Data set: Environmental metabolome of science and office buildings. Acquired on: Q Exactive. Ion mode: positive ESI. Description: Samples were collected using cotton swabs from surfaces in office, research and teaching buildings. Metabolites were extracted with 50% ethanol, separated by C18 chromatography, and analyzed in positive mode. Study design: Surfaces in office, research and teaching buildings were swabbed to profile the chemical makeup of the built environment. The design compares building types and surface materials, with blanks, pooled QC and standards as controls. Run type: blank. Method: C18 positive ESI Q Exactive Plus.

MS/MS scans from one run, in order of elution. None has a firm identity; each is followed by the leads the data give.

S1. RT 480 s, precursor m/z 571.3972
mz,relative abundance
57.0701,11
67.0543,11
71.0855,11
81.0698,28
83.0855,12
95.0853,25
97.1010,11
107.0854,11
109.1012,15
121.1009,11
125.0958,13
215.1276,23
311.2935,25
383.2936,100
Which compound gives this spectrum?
By mass alone: 109.1012 C8H13+, 107.0854 C8H11+, 97.1010 C7H13+, 95.0853 C7H11+, 83.0855 C6H11+, 81.0698 C6H9+, 71.0855 C5H11+, 67.0543 C5H7+, 57.0701 C4H9+. Ranked ion formulas (unconfirmed): C35H55O6+ (96% of fragment height). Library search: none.

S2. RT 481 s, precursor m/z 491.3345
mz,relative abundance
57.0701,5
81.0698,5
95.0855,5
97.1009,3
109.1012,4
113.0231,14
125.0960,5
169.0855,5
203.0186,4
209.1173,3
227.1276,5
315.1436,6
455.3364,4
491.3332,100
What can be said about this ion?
By mass alone: 113.0231 C5H5O3+, 109.1012 C8H13+, 97.1009 C7H13+, 95.0855 C7H11+, 81.0698 C6H9+, 57.0701 C4H9+. No confident formula. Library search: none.

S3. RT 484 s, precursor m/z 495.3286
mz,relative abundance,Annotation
57.0701,13,C4H9+
71.0855,11,C5H11+
81.0698,12,C6H9+
83.0853,9,C6H11+
85.1011,8,C6H13+
89.0595,22,
95.0853,14,C7H11+
109.1010,10,C8H13+
133.0853,8,
180.9896,8,
365.1923,27,C18H30NaO6+
393.1870,10,
439.1924,9,
495.3315,100,precursor
What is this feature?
Best ion formula, uncertain: C26H48NaO7+.

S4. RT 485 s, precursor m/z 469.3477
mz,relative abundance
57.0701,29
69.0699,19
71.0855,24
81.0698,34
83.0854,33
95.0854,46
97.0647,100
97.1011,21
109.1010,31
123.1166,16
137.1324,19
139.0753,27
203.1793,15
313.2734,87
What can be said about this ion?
By mass alone: 139.0753 C8H11O2+, 137.1324 C10H17+, 123.1166 C9H15+, 109.1010 C8H13+, 97.1011 C7H13+, 97.0647 C6H9O+, 95.0854 C7H11+, 83.0854 C6H11+, 81.0698 C6H9+, 71.0855 C5H11+, 69.0699 C5H9+, 57.0701 C4H9+. No confident formula. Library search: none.

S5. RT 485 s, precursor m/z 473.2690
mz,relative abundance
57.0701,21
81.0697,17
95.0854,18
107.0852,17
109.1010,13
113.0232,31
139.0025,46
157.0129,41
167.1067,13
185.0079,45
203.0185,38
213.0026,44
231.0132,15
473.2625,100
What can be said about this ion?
By mass alone: 167.1067 C10H15O2+, 157.0129 C6H5O5+, 113.0232 C5H5O3+, 109.1010 C8H13+, 107.0852 C8H11+, 95.0854 C7H11+, 81.0697 C6H9+, 57.0701 C4H9+. No confident formula. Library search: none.

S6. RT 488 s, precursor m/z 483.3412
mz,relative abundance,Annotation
57.0701,52,C4H9+
71.0855,47,C5H11+
81.0698,72,C6H9+
83.0854,50,C6H11+
95.0854,100,C7H11+
97.1011,75,C7H13+
109.1011,61,C8H13+
125.0959,70,
159.1166,80,C12H15+
187.1483,51,C14H19+
189.1120,47,C9H17O4+
191.1792,90,C14H23+
233.1531,83,C15H21O2+
247.1692,45,C16H23O2+
What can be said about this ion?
Best ion formula, uncertain: C26H47N2O6+. This spectrum alone may not be enough to confirm it. Confidence 0.62.
Possible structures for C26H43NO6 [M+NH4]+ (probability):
  glycohyocholic acid, CC(CCC(=O)NCC(=O)O)C1CCC2C3C(O)C(O)C4CC(O)CCC4(C)C3CCC12C 8%
  CC(CCC(=O)NCC(=O)O)C1CCC2C3(O)CCC4CC(O)CCC4(C)C3CC(O)C12C 4%
  glycocholic acid, CC(CCC(=O)NCC(=O)O)C1CCC2C3C(O)CC4CC(O)CCC4(C)C3CC(O)C12C 3%
  other 85%

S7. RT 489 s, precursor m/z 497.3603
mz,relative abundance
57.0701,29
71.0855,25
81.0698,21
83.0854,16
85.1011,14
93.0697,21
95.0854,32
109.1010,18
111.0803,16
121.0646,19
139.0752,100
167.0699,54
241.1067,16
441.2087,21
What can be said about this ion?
By mass alone: 121.0646 C8H9O+, 111.0803 C7H11O+, 109.1010 C8H13+, 95.0854 C7H11+, 93.0697 C7H9+, 85.1011 C6H13+, 83.0854 C6H11+, 81.0698 C6H9+, 71.0855 C5H11+, 57.0701 C4H9+. Ranked ion formulas (unconfirmed): C32H49O4+ (91% of fragment height). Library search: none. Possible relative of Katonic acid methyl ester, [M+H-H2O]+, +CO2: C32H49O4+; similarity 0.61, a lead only.

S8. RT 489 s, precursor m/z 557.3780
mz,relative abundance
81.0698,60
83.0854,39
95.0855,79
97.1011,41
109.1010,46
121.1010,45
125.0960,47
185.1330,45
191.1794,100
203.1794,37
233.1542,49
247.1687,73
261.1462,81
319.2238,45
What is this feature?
By mass alone: 109.1010 C8H13+, 97.1011 C7H13+, 95.0855 C7H11+, 83.0854 C6H11+, 81.0698 C6H9+. No confident formula. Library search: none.

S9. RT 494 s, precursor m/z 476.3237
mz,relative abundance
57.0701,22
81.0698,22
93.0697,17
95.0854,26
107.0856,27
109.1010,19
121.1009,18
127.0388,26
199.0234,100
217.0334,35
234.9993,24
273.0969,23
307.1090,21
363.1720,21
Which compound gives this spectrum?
By mass alone: 127.0388 C6H7O3+, 109.1010 C8H13+, 107.0856 C8H11+, 95.0854 C7H11+, 93.0697 C7H9+, 81.0698 C6H9+, 57.0701 C4H9+. No confident formula. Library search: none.

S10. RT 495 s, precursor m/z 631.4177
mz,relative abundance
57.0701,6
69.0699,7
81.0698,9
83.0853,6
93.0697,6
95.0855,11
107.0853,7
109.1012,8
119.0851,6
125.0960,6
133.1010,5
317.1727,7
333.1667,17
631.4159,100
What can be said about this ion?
By mass alone: 133.1010 C10H13+, 119.0851 C9H11+, 109.1012 C8H13+, 107.0853 C8H11+, 95.0855 C7H11+, 93.0697 C7H9+, 83.0853 C6H11+, 81.0698 C6H9+, 69.0699 C5H9+, 57.0701 C4H9+. Ranked ion formulas (unconfirmed): C35H60NaO8+ (100% of fragment height). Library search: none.

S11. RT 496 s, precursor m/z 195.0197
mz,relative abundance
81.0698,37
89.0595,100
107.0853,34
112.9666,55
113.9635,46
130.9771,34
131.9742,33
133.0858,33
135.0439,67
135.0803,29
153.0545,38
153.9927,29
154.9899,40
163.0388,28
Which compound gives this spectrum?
No confident formula. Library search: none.

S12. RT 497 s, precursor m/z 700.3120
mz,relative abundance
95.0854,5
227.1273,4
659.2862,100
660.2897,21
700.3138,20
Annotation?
Ranked ion formulas (unconfirmed): C40H46NO10+ (96% of fragment height). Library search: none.

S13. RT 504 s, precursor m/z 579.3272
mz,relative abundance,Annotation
57.0701,11,C4H9+
89.0596,20,C4H9O2+
133.0859,11,C6H13O3+
152.9947,11,C3H6O5P+
162.9790,13,C4H4O5P+
180.9894,73,C4H6O6P+
219.0049,15,C7H8O6P+
234.9998,50,C7H8O7P+
237.0521,15,C8H14O6P+
244.9844,23,C8H6O7P+
262.9948,100,C8H8O8P+
319.0572,29,
375.1198,16,
449.1928,23,C20H34O9P+
What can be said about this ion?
Ion C28H52O10P+, likely [M+H]+ of C28H51O10P; structure open. Confidence 0.83.
Possible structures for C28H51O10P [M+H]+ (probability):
  CCCCOC(=O)CC(C(=O)OCCCC)P(=O)(OCCCC)C(CC(=O)OCCCC)C(=O)OCCCC (in silico) 18%
  other 82%

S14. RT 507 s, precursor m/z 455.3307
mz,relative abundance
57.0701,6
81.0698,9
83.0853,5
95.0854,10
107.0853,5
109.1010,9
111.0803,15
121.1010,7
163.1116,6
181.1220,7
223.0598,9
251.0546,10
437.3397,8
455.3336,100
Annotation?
By mass alone: 163.1116 C11H15O+, 111.0803 C7H11O+, 109.1010 C8H13+, 107.0853 C8H11+, 95.0854 C7H11+, 83.0853 C6H11+, 81.0698 C6H9+, 57.0701 C4H9+. No confident formula. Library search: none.

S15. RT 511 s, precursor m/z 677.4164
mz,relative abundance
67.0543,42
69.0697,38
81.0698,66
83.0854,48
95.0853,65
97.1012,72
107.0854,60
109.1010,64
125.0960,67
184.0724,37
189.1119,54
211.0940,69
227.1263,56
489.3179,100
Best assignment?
By mass alone: 109.1010 C8H13+, 107.0854 C8H11+, 97.1012 C7H13+, 95.0853 C7H11+, 83.0854 C6H11+, 81.0698 C6H9+, 69.0697 C5H9+, 67.0543 C5H7+. No confident formula. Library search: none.

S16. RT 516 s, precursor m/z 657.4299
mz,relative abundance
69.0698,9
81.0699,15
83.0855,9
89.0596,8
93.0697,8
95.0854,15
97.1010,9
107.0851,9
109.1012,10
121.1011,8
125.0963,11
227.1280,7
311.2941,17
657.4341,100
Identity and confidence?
By mass alone: 109.1012 C8H13+, 107.0851 C8H11+, 97.1010 C7H13+, 95.0854 C7H11+, 93.0697 C7H9+, 89.0596 C4H9O2+, 83.0855 C6H11+, 81.0699 C6H9+, 69.0698 C5H9+. Ranked ion formulas (unconfirmed): C34H61N2O10+ (95% of fragment height). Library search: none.

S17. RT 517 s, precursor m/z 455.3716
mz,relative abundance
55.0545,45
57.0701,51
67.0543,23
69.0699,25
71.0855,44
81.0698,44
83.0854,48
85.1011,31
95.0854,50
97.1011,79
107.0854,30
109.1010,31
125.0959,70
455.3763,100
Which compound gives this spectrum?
Ranked ion formulas (unconfirmed): C27H51O5+ (97% of fragment height). If right, neutral C27H50O5, [M+H]+. Under C27H51O5+: fragment formulas: 109.1010 C8H13+, 107.0854 C8H11+, 97.1011 C7H13+, 95.0854 C7H11+, 85.1011 C6H13+, 83.0854 C6H11+, 81.0698 C6H9+, 71.0855 C5H11+, 69.0699 C5H9+, 67.0543 C5H7+, 57.0701 C4H9+, 55.0545 C4H7+. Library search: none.

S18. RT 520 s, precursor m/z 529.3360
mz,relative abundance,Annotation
57.0701,14,C4H9+
71.0491,44,C4H7O+
81.0699,12,C6H9+
95.0854,20,C7H11+
133.1011,32,C10H13+
134.1044,11,
151.0751,32,C9H11O2+
195.0648,19,C10H11O4+
223.0597,18,C11H11O5+
227.0895,12,
251.0546,100,C12H11O6+
269.0653,70,C12H13O7+
325.1285,15,
529.3403,30,precursor
What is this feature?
Best ion formula, uncertain: C28H49O9+. Another ion of the same compound would help confirm this. Confidence 0.55.

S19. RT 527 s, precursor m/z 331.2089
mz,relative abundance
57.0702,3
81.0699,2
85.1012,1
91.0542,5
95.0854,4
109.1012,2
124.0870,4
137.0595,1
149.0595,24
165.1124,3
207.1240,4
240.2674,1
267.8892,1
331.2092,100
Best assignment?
By mass alone: 124.0870 C6H10N3+, 109.1012 C8H13+, 95.0854 C7H11+, 91.0542 C7H7+, 85.1012 C6H13+, 81.0699 C6H9+, 57.0702 C4H9+. Ranked ion formulas (unconfirmed): C13H27N6O4+ (86% of fragment height). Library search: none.

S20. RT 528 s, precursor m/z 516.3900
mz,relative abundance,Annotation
57.0701,38,C4H9+
71.0855,31,C5H11+
81.0698,38,C6H9+
85.1010,25,C6H13+
95.0854,54,C7H11+
97.1011,25,C7H13+
99.0440,100,C5H7O2+
109.1010,31,C8H13+
123.0802,35,
165.0901,30,C10H13O2+
183.1014,38,C10H15O3+
257.0290,29,
475.3158,59,
481.3523,47,C28H49O6+ (H2O + NH3 lost)
Annotation?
Best ion formula, uncertain: C28H54NO7+. A better scan would help confirm this. Confidence 0.71.

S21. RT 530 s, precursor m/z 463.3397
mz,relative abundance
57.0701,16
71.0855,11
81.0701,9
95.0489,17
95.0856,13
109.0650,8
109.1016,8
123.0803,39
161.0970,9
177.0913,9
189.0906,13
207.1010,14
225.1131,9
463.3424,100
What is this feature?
By mass alone: 109.1016 C8H13+, 109.0650 C7H9O+, 95.0856 C7H11+, 95.0489 C6H7O+, 81.0701 C6H9+, 71.0855 C5H11+, 57.0701 C4H9+. Ranked ion formulas (unconfirmed): C28H47O5+ (86% of fragment height). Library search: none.

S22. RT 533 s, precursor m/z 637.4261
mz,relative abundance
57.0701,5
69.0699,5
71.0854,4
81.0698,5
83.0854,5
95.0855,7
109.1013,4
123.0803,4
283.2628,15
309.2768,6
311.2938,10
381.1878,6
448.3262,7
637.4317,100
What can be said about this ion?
By mass alone: 109.1013 C8H13+, 95.0855 C7H11+, 83.0854 C6H11+, 81.0698 C6H9+, 71.0854 C5H11+, 69.0699 C5H9+, 57.0701 C4H9+. No confident formula. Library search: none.

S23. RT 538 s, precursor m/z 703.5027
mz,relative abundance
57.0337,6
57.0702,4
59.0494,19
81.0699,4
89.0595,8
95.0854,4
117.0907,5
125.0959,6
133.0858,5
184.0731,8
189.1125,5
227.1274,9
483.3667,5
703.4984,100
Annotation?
By mass alone: 133.0858 C6H13O3+, 117.0907 C6H13O2+, 95.0854 C7H11+, 89.0595 C4H9O2+, 81.0699 C6H9+, 59.0494 C3H7O+, 57.0702 C4H9+, 57.0337 C3H5O+. Ranked ion formulas (unconfirmed): C37H72N2O8P+ (100% of fragment height). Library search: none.

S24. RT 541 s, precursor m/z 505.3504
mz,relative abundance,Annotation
95.0854,2,C7H11+
249.1091,2,C12H18NaO4+
311.2939,41,C20H39O2+
312.2973,4,
505.3479,100,precursor
Best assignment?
Best ion formula, uncertain: C28H50NaO6+. Confidence 0.78.

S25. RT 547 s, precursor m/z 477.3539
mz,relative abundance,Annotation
57.0702,1,C4H9+
71.0854,1,C5H11+
81.0698,2,C6H9+
89.0595,1,
93.0698,1,C7H9+
95.0853,2,C7H11+
105.0697,1,C8H9+
107.0852,1,C8H11+
109.1010,1,C8H13+
119.0853,1,C9H11+
121.1009,1,
221.1147,3,C11H18NaO3+
311.2941,14,C20H39O2+
477.3546,100,precursor
Identity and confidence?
Ion C27H50NaO5+, likely [M+Na]+ of C27H50O5; structure open. Confidence 0.75.

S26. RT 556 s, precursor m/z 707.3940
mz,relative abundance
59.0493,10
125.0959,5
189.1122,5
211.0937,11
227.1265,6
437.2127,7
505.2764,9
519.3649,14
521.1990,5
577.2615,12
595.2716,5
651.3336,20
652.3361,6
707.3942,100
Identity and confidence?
By mass alone: 59.0493 C3H7O+. No confident formula. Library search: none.

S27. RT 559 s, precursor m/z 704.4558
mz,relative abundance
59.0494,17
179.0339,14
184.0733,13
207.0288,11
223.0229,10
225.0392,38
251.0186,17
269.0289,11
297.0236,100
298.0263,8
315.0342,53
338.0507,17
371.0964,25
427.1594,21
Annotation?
By mass alone: 59.0494 C3H7O+. No confident formula. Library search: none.

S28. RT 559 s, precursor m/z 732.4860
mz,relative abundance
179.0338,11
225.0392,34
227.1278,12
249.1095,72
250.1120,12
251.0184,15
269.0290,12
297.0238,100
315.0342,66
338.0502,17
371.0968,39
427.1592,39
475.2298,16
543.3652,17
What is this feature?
No confident formula. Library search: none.

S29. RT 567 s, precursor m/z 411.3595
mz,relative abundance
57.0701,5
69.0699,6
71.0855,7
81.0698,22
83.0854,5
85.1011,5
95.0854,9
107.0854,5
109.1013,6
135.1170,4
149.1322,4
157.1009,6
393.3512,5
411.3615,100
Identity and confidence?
By mass alone: 157.1009 C12H13+, 149.1322 C11H17+, 135.1170 C10H15+, 109.1013 C8H13+, 107.0854 C8H11+, 95.0854 C7H11+, 85.1011 C6H13+, 83.0854 C6H11+, 81.0698 C6H9+, 71.0855 C5H11+, 69.0699 C5H9+, 57.0701 C4H9+. Ranked ion formulas (unconfirmed): C27H48NaO+ (92% of fragment height). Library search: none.
